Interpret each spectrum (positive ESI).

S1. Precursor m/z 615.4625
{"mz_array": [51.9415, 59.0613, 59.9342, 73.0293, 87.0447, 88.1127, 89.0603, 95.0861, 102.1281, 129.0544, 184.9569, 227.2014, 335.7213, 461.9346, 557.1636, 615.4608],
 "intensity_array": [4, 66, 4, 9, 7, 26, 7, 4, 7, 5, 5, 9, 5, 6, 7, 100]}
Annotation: Best ion formula, uncertain: C36H64NaO6+. Another ion of the same compound would help confirm this. Eluted at 359 s.

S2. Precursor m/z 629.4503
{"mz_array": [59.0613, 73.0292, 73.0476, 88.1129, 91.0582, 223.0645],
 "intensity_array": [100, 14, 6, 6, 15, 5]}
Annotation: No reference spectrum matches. Formula: undetermined. Fragments with one fitting formula: 88.1129 C5H14N+, 73.0292 C3H5O2+, 59.0613 C2H7N2+. Eluted at 356 s.

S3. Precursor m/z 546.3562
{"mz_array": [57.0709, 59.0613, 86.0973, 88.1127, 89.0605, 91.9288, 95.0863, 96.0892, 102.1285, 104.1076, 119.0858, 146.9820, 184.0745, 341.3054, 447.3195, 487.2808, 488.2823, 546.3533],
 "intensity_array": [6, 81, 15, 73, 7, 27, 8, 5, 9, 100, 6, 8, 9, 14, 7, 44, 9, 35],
 "annotation": ["C4H9+", "", "C5H12N+", "C5H14N+", "", "", "C7H11+", "", "C6H16N+", "C5H14NO+", "C9H11+", "C2H5NaO4P+", "", "C21H41O3+", "", "C23H45NaO7P+ (loss of C3H9N)", "", "precursor"]}
Annotation: Probably LPC 18:0, C26H54NO7P, as [M+Na]+. (p = 0.86). Eluted at 357 s.

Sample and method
Organism: Homo sapiens
Acquired on: Q-Exactive
Preparation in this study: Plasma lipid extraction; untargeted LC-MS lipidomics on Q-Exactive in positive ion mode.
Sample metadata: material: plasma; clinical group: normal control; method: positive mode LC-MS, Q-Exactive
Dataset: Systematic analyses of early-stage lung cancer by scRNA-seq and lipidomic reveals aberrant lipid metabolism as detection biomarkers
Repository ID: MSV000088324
